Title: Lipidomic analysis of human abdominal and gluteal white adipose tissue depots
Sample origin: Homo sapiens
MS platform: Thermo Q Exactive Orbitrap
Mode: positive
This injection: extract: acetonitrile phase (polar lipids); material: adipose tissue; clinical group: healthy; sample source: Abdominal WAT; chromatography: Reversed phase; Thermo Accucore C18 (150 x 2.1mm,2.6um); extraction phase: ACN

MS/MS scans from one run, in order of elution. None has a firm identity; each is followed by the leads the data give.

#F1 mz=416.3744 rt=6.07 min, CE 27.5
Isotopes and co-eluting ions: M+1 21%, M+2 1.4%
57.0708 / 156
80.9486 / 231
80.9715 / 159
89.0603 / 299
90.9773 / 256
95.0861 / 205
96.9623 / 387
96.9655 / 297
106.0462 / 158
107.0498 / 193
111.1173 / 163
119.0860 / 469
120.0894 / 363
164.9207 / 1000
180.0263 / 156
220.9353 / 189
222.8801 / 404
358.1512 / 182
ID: Best ion formula, uncertain: C24H50NO4+. Some main peaks are unassigned, so the spectrum may be mixed.

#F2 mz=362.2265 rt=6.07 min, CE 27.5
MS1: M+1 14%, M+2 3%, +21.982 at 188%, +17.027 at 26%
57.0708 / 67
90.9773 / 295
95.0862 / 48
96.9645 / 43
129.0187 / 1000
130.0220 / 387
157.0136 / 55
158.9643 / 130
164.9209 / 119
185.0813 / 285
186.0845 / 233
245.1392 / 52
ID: [M+H]+ of C18H32O7, probably Tributyl citrate, CCCCOC(=O)CC(O)(CC(=O)OCCCC)C(=O)OCCCC. The selected precursor is its M+1 isotope peak. (p = 0.77)

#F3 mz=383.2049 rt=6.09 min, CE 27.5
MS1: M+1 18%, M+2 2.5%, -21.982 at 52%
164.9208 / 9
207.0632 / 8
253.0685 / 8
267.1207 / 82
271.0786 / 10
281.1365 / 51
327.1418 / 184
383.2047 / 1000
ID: [M+Na]+ of C18H32O7, probably Tributyl citrate, CCCCOC(=O)CC(O)(CC(=O)OCCCC)C(=O)OCCCC. Class: Carboxylic acids and derivatives. (p = 0.89).
Ranked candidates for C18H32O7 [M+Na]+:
- 89% Tributyl citrate, CCCCOC(=O)CC(O)(CC(=O)OCCCC)C(=O)OCCCC
- 6% tris(2-methylpropyl) 2-hydroxypropane-1,2,3-tricarboxylate, CC(C)COC(=O)CC(O)(CC(=O)OCC(C)C)C(=O)OCC(C)C
- 5% something else
Fragment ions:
- 207.0632 C9H12NaO4+
- 253.0685 C10H14NaO6+
- 267.1207 C12H20NaO5+
- 281.1365 C13H22NaO5+
- 327.1418 C14H24NaO7+ (loss of C4H8)
- 383.2047 C18H32NaO7+ (precursor)

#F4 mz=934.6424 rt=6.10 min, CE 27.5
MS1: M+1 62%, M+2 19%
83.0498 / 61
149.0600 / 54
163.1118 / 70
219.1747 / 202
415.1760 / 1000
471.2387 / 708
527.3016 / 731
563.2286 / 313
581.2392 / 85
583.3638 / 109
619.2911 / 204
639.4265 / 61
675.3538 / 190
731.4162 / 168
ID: [M+NH4]+ of C56H84O10; best candidate, uncertain: CC(C)(C)c1cc(CCC(=O)OCC(CO)(COC(=O)CCc2cc(C(C)(C)C)c(O)c(C(C)(C)C)c2)COC(=O)CCc2cc(C(C)(C)C)c(O)c(C(C)(C)C)c2)cc(C(C)(C)C)c1O. (p = 0.70).
Ranked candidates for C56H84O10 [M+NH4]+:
- 70% CC(C)(C)c1cc(CCC(=O)OCC(CO)(COC(=O)CCc2cc(C(C)(C)C)c(O)c(C(C)(C)C)c2)COC(=O)CCc2cc(C(C)(C)C)c(O)c(C(C)(C)C)c2)cc(C(C)(C)C)c1O
- 30% something else
Fragment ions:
- 83.0498 C5H7O+
- 149.0600 C9H9O2+
- 163.1118 C11H15O+
- 219.1747 C15H23O+
- 415.1760 C23H27O7+
- 471.2387 C27H35O7+
- 527.3016 C31H43O7+
- 581.2392 C32H37O10+
- 583.3638 C35H51O7+
- 639.4265 C39H59O7+

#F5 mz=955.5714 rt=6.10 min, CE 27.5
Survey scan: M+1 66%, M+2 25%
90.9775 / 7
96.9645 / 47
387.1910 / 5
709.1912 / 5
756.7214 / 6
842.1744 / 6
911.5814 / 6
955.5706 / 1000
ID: Best ion formula, uncertain: C56H84KO10+. This ion alone may not settle the call.

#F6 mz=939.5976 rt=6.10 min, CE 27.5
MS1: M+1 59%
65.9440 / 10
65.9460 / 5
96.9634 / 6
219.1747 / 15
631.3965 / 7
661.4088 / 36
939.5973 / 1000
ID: [M+Na]+ of C56H84O10, probably CC(C)(C)c1cc(CCC(=O)OCC(CO)(COC(=O)CCc2cc(C(C)(C)C)c(O)c(C(C)(C)C)c2)COC(=O)CCc2cc(C(C)(C)C)c(O)c(C(C)(C)C)c2)cc(C(C)(C)C)c1O. (p = 0.72).
Ranked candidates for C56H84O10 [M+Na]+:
- 72% CC(C)(C)c1cc(CCC(=O)OCC(CO)(COC(=O)CCc2cc(C(C)(C)C)c(O)c(C(C)(C)C)c2)COC(=O)CCc2cc(C(C)(C)C)c(O)c(C(C)(C)C)c2)cc(C(C)(C)C)c1O
- 28% something else
Fragment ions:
- 219.1747 C15H23O+ (piece *Cc1cc(C(C)(C)C)c(O)c(C(C)(C)C)c1)
- 661.4088 C39H58NaO7+
- 939.5973 C56H84NaO10+ (precursor)

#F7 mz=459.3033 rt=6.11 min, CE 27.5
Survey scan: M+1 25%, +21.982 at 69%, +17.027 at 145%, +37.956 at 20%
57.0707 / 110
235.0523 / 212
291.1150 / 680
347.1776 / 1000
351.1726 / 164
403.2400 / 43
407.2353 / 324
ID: [M+H]+ of C28H43O3P; best candidate, uncertain: bis(2,4-ditert-butylphenyl) hydrogen phosphite, CC(C)(C)c1ccc(OP(O)Oc2ccc(C(C)(C)C)cc2C(C)(C)C)c(C(C)(C)C)c1. (p = 0.60).
Ranked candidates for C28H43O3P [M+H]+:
- 60% bis(2,4-ditert-butylphenyl) hydrogen phosphite, CC(C)(C)c1ccc(OP(O)Oc2ccc(C(C)(C)C)cc2C(C)(C)C)c(C(C)(C)C)c1
- 40% something else
Fragment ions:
- 57.0707 C4H9+
- 235.0523 C12H12O3P+
- 291.1150 C16H20O3P+
- 347.1776 C20H28O3P+
- 403.2400 C24H36O3P+ (loss of C4H8)

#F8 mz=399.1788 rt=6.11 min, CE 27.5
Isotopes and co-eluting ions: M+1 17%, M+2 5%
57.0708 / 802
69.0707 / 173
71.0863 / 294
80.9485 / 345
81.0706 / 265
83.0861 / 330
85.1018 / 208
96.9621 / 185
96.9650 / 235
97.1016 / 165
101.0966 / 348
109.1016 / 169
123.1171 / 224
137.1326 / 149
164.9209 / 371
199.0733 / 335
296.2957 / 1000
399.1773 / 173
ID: The ion is C18H32KO7+. This ion alone may not settle the call. (p = 0.97).
Fragment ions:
- 57.0708 C4H9+
- 69.0707 C5H9+
- 71.0863 C5H11+
- 81.0706 C6H9+
- 83.0861 C6H11+
- 85.1018 C6H13+
- 97.1016 C7H13+
- 101.0966 C6H13O+
- 109.1016 C8H13+
- 123.1171 C9H15+
- 137.1326 C10H17+
- 199.0733 C8H16KO3+
- 399.1773 C18H32KO7+ (precursor)

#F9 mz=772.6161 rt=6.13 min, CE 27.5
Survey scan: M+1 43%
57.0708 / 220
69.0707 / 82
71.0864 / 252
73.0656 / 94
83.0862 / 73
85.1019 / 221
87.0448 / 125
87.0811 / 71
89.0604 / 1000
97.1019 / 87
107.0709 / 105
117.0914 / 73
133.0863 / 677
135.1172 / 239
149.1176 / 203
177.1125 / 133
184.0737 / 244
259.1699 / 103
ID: Tentatively CCCCCCCCCCCCCCCCCCOCCOCCOCCOCCOCCOCCOCCOCCOCCOCCOCCO or a related isomer (C40H82O12, [M+NH4]+). (p = 0.52).
Ranked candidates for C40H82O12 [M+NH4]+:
- 41% CCCCCCCCCCCCCCCCCCOCCOCCOCCOCCOCCOCCOCCOCCOCCOCCOCCO
- 4% CCCCCCCCCCCCCCOCC(C)OCC(C)OCC(C)OCC(C)OCCOCCOCCOCCOCCOCCOCCO (in silico)
- 55% something else
Fragment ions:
- 57.0708 C4H9+
- 69.0707 C5H9+
- 71.0864 C5H11+
- 73.0656 C4H9O+
- 83.0862 C6H11+
- 85.1019 C6H13+
- 87.0448 C4H7O2+
- 87.0811 C5H11O+
- 89.0604 C4H9O2+
- 97.1019 C7H13+
- 107.0709 C4H11O3+
- 117.0914 C6H13O2+
- 133.0863 C6H13O3+
- 135.1172 C10H15+
- 149.1176 C7H17O3+
- 177.1125 C8H17O4+
- 184.0737 C9H12O4+•
- 259.1699 C17H23O2+

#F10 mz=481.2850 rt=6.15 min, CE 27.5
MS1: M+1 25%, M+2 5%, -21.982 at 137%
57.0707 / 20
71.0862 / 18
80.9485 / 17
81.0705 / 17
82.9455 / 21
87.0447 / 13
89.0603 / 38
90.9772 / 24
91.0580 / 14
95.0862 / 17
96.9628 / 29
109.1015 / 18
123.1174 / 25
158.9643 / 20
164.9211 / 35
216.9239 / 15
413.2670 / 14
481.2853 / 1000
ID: Best ion formula, uncertain: C28H43NaO3P+. This ion alone may not settle the call.

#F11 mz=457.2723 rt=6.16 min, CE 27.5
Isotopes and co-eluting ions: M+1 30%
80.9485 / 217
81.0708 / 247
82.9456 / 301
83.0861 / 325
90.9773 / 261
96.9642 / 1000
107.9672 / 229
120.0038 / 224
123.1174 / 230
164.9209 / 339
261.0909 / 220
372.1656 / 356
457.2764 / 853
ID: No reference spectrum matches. No formula scored well. Fragments with one fitting formula: 123.1174 C9H15+, 83.0861 C6H11+.

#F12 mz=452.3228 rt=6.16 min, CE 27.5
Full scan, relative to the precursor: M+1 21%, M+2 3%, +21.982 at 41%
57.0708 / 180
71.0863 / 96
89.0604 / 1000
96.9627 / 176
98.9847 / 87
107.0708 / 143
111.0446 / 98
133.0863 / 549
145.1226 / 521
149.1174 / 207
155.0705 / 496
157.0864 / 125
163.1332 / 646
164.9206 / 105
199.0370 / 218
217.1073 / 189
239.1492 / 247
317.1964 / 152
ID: [M+NH4]+ of C22H42O8, probably Bis[2-(2-butoxyethoxy)ethyl] hexandioate, CCCCOCCOCCOC(=O)CCCCC(=O)OCCOCCOCCCC. (p = 0.71).
Ranked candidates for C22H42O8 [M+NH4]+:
- 71% Bis[2-(2-butoxyethoxy)ethyl] hexandioate, CCCCOCCOCCOC(=O)CCCCC(=O)OCCOCCOCCCC
- 29% something else
Fragment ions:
- 57.0708 C4H9+ (piece *CCCC)
- 71.0863 C5H11+
- 89.0604 C4H9O2+
- 107.0708 C4H11O3+
- 111.0446 C6H7O2+
- 133.0863 C6H13O3+
- 145.1226 C8H17O2+ (piece *CCOCCOCCCC)
- 149.1174 C7H17O3+
- 155.0705 C8H11O3+
- 157.0864 C8H13O3+
- 163.1332 C8H19O3+ (piece *OCCOCCOCCCC)
- 217.1073 C10H17O5+
- 239.1492 C10H23O6+

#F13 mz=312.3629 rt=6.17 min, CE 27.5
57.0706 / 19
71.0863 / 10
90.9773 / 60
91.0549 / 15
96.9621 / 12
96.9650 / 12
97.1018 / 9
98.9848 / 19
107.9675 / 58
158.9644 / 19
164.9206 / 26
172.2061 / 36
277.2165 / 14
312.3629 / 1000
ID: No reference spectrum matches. No formula scored well. Fragments with one fitting formula: 172.2061 C11H26N+, 97.1018 C7H13+, 91.0549 C7H7+. Commonly read as 91.0549 (benzyl or tropylium), though other structures fit. The spectrum may be mixed.

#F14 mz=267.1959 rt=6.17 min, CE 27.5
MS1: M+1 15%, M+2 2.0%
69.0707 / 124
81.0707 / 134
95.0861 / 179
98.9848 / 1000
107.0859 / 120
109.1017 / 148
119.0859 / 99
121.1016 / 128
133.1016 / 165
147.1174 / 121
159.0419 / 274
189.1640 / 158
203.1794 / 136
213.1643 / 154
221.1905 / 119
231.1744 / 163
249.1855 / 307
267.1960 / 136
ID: The ion is C16H27O3+. (p = 0.96).
Fragment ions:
- 69.0707 C5H9+
- 81.0707 C6H9+
- 95.0861 C7H11+
- 107.0859 C8H11+
- 109.1017 C8H13+
- 119.0859 C9H11+
- 121.1016 C9H13+
- 133.1016 C10H13+
- 147.1174 C11H15+
- 189.1640 C14H21+ (loss of C2H6O3)
- 203.1794 C15H23+ (loss of CH2O2 + H2O)
- 213.1643 C16H21+ (loss of 3 H2O)
- 221.1905 C15H25O+ (loss of CH2O2)
- 231.1744 C16H23O+ (loss of 2 H2O)
- 249.1855 C16H25O2+ (loss of H2O)
- 267.1960 C16H27O3+ (precursor)

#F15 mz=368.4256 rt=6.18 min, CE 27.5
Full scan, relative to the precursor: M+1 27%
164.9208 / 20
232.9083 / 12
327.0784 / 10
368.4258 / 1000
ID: Best ion formula, uncertain: C25H54N+.
